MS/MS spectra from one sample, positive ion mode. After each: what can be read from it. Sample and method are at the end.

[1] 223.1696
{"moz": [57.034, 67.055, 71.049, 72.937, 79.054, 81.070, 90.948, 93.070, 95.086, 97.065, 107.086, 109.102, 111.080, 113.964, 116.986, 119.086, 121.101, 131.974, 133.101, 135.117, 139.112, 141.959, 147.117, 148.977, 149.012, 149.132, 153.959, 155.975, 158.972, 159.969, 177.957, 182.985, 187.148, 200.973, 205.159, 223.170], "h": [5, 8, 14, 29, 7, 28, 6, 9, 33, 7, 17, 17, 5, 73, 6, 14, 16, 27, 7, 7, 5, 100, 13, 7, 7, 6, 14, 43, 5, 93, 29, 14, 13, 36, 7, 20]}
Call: Best ion formula, uncertain: C14H23O2+. Some main peaks are unassigned, so the spectrum may be mixed. It comes off at 379 s.

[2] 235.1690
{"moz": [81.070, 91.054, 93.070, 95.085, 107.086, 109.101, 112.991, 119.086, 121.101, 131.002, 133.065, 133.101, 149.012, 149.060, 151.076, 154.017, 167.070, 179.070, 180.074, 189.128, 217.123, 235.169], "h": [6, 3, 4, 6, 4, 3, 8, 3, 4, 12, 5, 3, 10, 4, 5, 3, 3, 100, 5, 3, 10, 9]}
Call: Best ion formula, uncertain: C15H23O2+. Some main peaks are unassigned, so the spectrum may be mixed. It comes off at 380 s.

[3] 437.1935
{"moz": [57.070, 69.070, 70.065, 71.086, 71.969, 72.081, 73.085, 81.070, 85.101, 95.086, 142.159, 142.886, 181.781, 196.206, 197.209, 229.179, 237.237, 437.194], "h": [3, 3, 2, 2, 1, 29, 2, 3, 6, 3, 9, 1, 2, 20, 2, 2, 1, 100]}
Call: Formula candidates: C21H29N2O8+, score 0.08. By mass alone: 142.159 C9H20N+, 95.086 C7H11+, 85.101 C6H13+, 81.070 C6H9+, 72.081 C4H10N+, 71.086 C5H11+, 70.065 C4H8N+, 69.070 C5H9+, 57.070 C4H9+. It comes off at 381 s.

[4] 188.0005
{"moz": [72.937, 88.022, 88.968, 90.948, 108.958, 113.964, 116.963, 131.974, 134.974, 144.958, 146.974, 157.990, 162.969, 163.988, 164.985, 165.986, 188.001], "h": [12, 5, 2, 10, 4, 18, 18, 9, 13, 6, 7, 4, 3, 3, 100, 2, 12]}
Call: Reads as inorganic or metal-containing ion. Confidence 0.80. It comes off at 381 s.

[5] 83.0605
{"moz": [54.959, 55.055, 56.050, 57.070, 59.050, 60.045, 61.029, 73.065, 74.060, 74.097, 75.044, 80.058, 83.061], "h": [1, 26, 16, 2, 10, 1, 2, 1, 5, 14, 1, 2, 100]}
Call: Likely formula C4H6N2 ([M+H]+, ion C4H7N2+). It comes off at 382 s.

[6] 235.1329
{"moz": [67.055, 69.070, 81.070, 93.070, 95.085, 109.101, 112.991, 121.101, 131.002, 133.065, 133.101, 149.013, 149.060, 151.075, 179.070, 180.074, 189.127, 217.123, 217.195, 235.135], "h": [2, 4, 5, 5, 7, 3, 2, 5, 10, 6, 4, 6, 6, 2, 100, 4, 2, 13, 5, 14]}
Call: Best ion formula, uncertain: C14H19O3+. The call may need more than this one scan. Confidence 0.74. It comes off at 382 s.
Fragment ions: 81.070 C6H9+; 93.070 C7H9+; 95.085 C7H11+; 121.101 C9H13+; 133.065 C9H9O+; 133.101 C10H13+; 149.060 C9H9O2+; 179.070 C10H11O3+; 217.123 C14H17O2+; 235.135 C14H19O3+ (precursor)

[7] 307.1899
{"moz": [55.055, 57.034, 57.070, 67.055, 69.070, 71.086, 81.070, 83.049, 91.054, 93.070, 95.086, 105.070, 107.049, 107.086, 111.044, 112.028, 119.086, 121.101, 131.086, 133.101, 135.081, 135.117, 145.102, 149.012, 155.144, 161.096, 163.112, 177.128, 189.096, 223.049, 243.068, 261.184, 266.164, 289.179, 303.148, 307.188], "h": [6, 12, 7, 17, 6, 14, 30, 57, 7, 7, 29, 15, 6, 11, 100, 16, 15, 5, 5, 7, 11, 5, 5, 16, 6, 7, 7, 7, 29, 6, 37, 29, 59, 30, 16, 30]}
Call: Best ion formula, uncertain: C18H27O4+. Confidence 0.53. It comes off at 383 s.
Fragment ions: 55.055 C4H7+; 57.034 C3H5O+; 57.070 C4H9+; 67.055 C5H7+; 69.070 C5H9+; 71.086 C5H11+; 81.070 C6H9+; 83.049 C5H7O+; 91.054 C7H7+; 93.070 C7H9+; 95.086 C7H11+; 105.070 C8H9+; 107.049 C7H7O+; 107.086 C8H11+; 111.044 C6H7O2+; 119.086 C9H11+; 121.101 C9H13+; 131.086 C10H11+; 133.101 C10H13+; 135.081 C9H11O+; 135.117 C10H15+; 145.102 C11H13+; 155.144 C10H19O+; 161.096 C11H13O+; 163.112 C11H15O+; 177.128 C12H17O+; 261.184 C17H25O2+; 289.179 C18H25O3+; 307.188 C18H27O4+ (precursor)

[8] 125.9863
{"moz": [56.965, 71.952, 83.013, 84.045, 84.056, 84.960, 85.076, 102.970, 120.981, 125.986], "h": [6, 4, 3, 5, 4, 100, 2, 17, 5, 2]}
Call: Probably not a sample metabolite as such: calcium adduct ion, CaC3H4NO2+. Confidence 0.65. It comes off at 384 s.

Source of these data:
Source: Escherichia coli
Instrument: Q Exactive
Preparation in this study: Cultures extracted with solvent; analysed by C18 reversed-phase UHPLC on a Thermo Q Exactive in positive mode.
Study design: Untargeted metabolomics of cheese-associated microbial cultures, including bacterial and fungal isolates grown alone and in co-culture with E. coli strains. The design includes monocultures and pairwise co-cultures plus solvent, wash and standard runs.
Method: C18 RP-UHPLC positive, Q Exactive
Title: cheese cultures - Jan 2018
